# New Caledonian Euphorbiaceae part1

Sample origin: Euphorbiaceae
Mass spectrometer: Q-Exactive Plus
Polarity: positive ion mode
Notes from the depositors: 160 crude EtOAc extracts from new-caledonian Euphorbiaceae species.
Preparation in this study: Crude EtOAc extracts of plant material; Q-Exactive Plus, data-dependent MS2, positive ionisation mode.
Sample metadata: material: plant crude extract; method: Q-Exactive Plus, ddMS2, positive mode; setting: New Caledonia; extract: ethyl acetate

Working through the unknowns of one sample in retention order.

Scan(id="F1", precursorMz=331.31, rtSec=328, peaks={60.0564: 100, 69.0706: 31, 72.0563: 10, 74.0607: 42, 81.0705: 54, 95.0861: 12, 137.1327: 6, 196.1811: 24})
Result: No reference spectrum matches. Formula: undetermined. Low-mass fragments fit 137.1327 C10H17+, 95.0861 C7H11+, 81.0705 C6H9+, 74.0607 C3H8NO+, 69.0706 C5H9+.

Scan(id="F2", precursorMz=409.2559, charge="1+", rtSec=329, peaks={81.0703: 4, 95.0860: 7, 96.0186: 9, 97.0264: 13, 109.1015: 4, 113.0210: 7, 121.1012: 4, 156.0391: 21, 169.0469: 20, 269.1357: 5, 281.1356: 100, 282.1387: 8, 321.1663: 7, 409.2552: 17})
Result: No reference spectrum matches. Formula: undetermined. Low-mass fragments fit 96.0186 C3H2N3O+, 95.0860 C7H11+.

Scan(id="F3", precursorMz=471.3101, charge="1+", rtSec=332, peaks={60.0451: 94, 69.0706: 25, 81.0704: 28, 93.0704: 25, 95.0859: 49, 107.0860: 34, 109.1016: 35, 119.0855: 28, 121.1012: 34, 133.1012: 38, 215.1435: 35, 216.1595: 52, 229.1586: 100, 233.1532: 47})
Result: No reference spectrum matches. Formula: undetermined. Low-mass fragments fit 119.0855 C9H11+, 109.1016 C8H13+, 107.0860 C8H11+, 95.0859 C7H11+, 93.0704 C7H9+, 81.0704 C6H9+, 69.0706 C5H9+, 60.0451 C2H6NO+.

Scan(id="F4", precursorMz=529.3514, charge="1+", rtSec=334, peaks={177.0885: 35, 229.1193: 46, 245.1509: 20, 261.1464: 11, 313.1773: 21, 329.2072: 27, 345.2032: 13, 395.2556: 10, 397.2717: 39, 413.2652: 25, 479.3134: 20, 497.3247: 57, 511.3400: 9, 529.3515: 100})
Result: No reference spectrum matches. Formula: undetermined.

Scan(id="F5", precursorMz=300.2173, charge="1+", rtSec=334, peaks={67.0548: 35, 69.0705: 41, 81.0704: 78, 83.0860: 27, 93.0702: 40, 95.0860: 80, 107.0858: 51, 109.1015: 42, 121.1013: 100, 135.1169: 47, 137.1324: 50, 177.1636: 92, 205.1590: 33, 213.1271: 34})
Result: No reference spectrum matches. Formula: undetermined. Low-mass fragments fit 137.1324 C10H17+, 109.1015 C8H13+, 107.0858 C8H11+, 95.0860 C7H11+, 93.0702 C7H9+, 83.0860 C6H11+, 81.0704 C6H9+, 69.0705 C5H9+, 67.0548 C5H7+.

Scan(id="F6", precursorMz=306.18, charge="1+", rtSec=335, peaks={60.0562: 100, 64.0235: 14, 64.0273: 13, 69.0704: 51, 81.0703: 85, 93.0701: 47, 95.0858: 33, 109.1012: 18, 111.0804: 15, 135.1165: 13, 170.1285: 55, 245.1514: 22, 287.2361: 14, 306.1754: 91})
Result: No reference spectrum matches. Formula: undetermined. Low-mass fragments fit 170.1285 C8H16N3O+, 111.0804 C7H11O+, 109.1012 C8H13+, 95.0858 C7H11+, 93.0701 C7H9+, 81.0703 C6H9+, 69.0704 C5H9+.

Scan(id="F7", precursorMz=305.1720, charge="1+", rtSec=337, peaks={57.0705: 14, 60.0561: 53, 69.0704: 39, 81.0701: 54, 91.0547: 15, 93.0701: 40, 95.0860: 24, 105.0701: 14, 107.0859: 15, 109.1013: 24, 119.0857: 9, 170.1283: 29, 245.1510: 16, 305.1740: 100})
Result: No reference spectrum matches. Formula: undetermined. Low-mass fragments fit 170.1283 C8H16N3O+, 119.0857 C9H11+, 109.1013 C8H13+, 107.0859 C8H11+, 105.0701 C8H9+, 95.0860 C7H11+, 93.0701 C7H9+, 91.0547 C7H7+, 81.0701 C6H9+, 69.0704 C5H9+, 57.0705 C4H9+.

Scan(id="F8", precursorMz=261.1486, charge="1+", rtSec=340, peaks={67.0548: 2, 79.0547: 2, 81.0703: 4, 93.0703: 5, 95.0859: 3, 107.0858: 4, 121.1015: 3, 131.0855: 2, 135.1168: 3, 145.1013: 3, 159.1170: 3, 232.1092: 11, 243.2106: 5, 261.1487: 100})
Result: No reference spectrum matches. Formula: undetermined. Low-mass fragments fit 159.1170 C12H15+, 145.1013 C11H13+, 131.0855 C10H11+, 107.0858 C8H11+, 95.0859 C7H11+, 93.0703 C7H9+, 81.0703 C6H9+, 79.0547 C6H7+, 67.0548 C5H7+.

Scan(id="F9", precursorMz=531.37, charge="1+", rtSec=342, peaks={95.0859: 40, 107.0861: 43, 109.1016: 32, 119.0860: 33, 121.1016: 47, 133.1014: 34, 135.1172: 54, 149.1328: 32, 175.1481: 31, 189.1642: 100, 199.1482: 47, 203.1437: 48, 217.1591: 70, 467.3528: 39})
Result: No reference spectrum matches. Formula: undetermined. Low-mass fragments fit 149.1328 C11H17+, 119.0860 C9H11+, 109.1016 C8H13+, 107.0861 C8H11+, 95.0859 C7H11+.

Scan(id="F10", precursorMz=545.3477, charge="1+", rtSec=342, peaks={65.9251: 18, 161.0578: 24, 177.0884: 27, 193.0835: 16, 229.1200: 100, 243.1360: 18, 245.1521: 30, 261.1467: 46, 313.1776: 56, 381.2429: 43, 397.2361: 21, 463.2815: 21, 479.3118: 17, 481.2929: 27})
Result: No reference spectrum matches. Formula: undetermined.

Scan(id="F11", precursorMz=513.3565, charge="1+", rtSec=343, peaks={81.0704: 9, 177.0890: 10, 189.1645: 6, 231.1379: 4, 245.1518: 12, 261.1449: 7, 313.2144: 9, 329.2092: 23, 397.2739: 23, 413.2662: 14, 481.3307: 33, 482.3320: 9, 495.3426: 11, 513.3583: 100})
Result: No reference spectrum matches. Formula: undetermined. Low-mass fragments fit 81.0704 C6H9+.

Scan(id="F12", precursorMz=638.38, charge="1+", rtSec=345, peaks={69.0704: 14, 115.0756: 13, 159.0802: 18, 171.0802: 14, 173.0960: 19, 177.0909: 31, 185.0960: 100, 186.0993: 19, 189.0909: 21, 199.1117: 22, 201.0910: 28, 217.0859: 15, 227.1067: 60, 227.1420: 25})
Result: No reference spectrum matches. Formula: undetermined. Low-mass fragments fit 115.0756 C6H11O2+, 69.0704 C5H9+.

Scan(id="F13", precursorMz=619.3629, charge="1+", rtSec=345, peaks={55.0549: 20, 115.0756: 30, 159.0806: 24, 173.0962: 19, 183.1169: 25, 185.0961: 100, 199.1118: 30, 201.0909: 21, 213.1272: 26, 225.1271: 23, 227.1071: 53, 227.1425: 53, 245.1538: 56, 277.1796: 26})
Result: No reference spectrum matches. Formula: undetermined. Low-mass fragments fit 115.0756 C6H11O2+, 55.0549 C4H7+.

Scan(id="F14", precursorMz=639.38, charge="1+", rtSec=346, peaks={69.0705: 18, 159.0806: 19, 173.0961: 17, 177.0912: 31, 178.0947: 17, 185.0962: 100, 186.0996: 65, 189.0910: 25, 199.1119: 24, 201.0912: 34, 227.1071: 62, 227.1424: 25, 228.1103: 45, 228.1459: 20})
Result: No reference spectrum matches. Formula: undetermined. Low-mass fragments fit 69.0705 C5H9+.

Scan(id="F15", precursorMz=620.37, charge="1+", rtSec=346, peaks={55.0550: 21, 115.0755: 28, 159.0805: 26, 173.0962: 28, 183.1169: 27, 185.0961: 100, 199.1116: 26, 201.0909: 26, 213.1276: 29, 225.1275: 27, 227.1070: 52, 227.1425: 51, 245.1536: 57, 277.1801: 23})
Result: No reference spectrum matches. Formula: undetermined. Low-mass fragments fit 115.0755 C6H11O2+, 55.0550 C4H7+.
